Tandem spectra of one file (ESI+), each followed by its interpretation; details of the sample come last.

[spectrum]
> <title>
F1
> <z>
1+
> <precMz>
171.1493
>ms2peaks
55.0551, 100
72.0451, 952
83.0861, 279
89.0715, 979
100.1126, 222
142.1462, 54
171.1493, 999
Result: C9H19N2O+; most likely C9H18N2O as [M+H]+. No structure assigned. tR 1.4 min.
Possible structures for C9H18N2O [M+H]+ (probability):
- 3-Cyclohexyl-1,1-dimethylurea, CN(C)C(=O)NC1CCCCC1 (0.28)
- other (0.72)
Peak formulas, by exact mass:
- 171.1493: precursor
- 100.1126: C6H14N+ (C3H5NO lost)
- 89.0715: C3H9N2O+ (C6H10 lost)
- 83.0861: C6H11+ (C3H8N2O lost)
- 72.0451: C3H6NO+ (C6H13N lost)
- 55.0551: C4H7+ (C5H12N2O lost)

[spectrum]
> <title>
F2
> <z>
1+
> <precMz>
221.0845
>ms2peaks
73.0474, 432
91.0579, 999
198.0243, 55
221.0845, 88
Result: Likely metal adduct ion. tR 1.3 min.

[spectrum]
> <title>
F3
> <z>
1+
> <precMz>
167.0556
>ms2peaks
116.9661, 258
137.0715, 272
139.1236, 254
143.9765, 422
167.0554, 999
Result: Likely inorganic or metal-containing ion. This scan alone may not settle the call. tR 1.0 min.

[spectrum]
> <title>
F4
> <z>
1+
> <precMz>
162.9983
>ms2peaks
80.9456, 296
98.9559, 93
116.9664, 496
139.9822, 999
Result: Likely inorganic or metal-containing ion. tR 1.3 min.

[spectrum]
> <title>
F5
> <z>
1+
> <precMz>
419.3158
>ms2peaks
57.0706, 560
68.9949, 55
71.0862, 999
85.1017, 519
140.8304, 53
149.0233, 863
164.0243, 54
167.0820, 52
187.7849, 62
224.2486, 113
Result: C26H43O4+; most likely C26H42O4 as [M+H]+. No structure assigned. Likely class: Benzene and substituted derivatives. tR 1.4 min.
Possible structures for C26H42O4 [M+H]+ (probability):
- Diisononyl phthalate, CC(C)CCCCCCOC(=O)c1ccccc1C(=O)OCCCCCCC(C)C (0.30)
- Bis(3,5,5-trimethylhexyl) phthalate, CC(CCOC(=O)c1ccccc1C(=O)OCCC(C)CC(C)(C)C)CC(C)(C)C (0.05)
- bis(2,4-dimethylheptyl) benzene-1,2-dicarboxylate, CCCC(C)CC(C)COC(=O)c1ccccc1C(=O)OCC(C)CC(C)CCC (0.03)
- other (0.62)
Peak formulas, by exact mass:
- 149.0233: C8H5O3+
- 85.1017: C6H13+
- 71.0862: C5H11+
- 57.0706: C4H9+

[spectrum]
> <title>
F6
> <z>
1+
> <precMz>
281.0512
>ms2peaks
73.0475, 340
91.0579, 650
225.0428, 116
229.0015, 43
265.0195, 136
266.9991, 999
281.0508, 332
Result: Likely siloxane background ion. tR 1.3 min.

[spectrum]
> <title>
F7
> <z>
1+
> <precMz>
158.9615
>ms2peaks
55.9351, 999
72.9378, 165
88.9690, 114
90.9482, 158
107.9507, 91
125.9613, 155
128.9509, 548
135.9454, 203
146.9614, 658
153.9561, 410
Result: Likely inorganic or metal-containing ion. tR 1.2 min.

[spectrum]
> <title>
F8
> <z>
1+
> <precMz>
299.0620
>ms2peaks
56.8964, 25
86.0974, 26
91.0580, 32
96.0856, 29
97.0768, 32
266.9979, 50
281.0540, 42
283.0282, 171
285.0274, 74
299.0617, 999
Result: Likely metal adduct ion. tR 1.1 min.

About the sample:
Listed for the study as a whole: Botrytis cinerea, Bacillus subtilis
Mass spectrometer: Q Exactive HF
Run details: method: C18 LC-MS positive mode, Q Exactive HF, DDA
Data set: Botrytis-Bacillus - Interaction
